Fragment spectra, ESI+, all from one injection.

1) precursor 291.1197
strong (>30%): 216.0760 [C11H13NaO3+•] 291.1198 [precursor]
medium (5-30%): 81.0329 [C5H5O+]
weak (<5%): 50.0680 74.0344
Result: Tentative composition C14H20NaO5+. This scan alone may not settle the call. RT = 241 s

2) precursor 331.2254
strong (>30%): 331.2260 [precursor]
medium (5-30%): 101.0595 [C5H9O2+] 130.0147 173.0962 [C12H13O+] 181.1093 200.7827 280.3438 284.2563 287.1954 295.2035 313.2160 [C21H29O2+ (H2O lost)]
Result: C21H31O3+; most likely C21H30O3 as [M+H]+. No structure assigned. Likely class: Steroids and steroid derivatives. RT = 280 s.
Structure candidates, most likely first: 0.41 6beta-hydroxyprogesterone, CC(=O)C1CCC2C3CC(O)C4=CC(=O)CCC4(C)C3CCC12C as [M+H]+ | 0.07 Alfadolone, CC12CC(=O)C3C(CCC4CC(O)CCC43C)C1CCC2C(=O)CO as [M+H-H2O]+ | 0.05 CC(=O)C1(O)CCC2C3CCC4CC(O)CCC4(C)C3C(=O)CC21C as [M+H-H2O]+ | 0.47 something else

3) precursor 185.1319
strong (>30%): 143.0851 [C11H11+ (C3H6 lost)] 185.1321 [precursor]
medium (5-30%): 84.9596 120.9649 157.1018 [C12H13+ (C2H4 lost)] 170.1092 [C13H14+•]
weak (<5%): 79.0218 129.0697 [C10H9+ (C4H8 lost)] 143.9808 144.0888
Result: The ion is C14H17+. This scan alone may not settle the call. RT = 309 s

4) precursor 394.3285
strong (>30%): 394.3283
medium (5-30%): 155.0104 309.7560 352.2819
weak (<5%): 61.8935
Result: Tentative composition C22H45NNaO3+. RT = 399 s

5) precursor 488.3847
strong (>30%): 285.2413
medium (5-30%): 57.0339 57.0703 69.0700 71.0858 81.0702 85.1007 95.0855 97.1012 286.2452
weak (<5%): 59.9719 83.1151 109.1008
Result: By mass alone: 97.1012 C7H13+, 95.0855 C7H11+, 85.1007 C6H13+, 81.0702 C6H9+, 71.0858 C5H11+, 69.0700 C5H9+, 57.0703 C4H9+, 57.0339 C3H5O+. Tentative formulas, best first: C29H50N3O3+ (83% of fragment height). RT = 574 s

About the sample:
Sample origin: Rattus
Instrument: Q Exactive
Preparation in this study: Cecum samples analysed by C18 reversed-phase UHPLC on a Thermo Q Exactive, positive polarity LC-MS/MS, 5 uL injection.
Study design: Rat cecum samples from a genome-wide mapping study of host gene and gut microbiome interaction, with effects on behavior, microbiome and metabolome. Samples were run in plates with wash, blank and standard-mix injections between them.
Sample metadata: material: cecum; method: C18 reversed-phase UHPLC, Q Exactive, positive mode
Data set: SEED - Rat Cecum
Tags: SEED, CMI, rat, cecum
Accession: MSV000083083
